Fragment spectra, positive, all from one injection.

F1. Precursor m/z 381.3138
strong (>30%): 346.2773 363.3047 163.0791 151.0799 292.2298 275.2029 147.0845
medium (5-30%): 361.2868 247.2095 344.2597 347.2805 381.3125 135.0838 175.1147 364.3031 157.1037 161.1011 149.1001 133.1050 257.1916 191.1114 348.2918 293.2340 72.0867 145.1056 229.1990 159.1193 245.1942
Ion formula probably C22H41N2O3+. This scan alone may not settle the call. Much of the strong signal is not assigned to this ion. RT = 5.3 min

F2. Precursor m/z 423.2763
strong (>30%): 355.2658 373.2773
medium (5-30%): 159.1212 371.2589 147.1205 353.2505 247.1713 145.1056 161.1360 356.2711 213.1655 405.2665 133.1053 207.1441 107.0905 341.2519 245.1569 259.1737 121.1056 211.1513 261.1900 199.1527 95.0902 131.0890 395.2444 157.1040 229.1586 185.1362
Ion formula C24H39O6+; adduct and structure open. RT = 5.3 min

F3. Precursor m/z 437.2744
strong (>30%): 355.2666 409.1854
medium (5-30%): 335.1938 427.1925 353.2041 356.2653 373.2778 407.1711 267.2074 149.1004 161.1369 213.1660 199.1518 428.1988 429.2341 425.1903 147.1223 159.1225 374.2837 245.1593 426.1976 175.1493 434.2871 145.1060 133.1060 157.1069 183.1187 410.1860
Ion formula probably C25H41O4S+. RT = 5.3 min

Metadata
Source: Mus musculus
Instrument: impact
Material: feces
Method: LC-MS C18 positive ESI, maXis Impact
Health: Chagas disease (infected)
Treatment: Trypanosoma cruzi infection (CL+Luc)
Infection phase: post
Latitude and longitude as deposited: 32.84 N, 117.26 W
Extract: 50% methanol
Time: day 21 post-infection
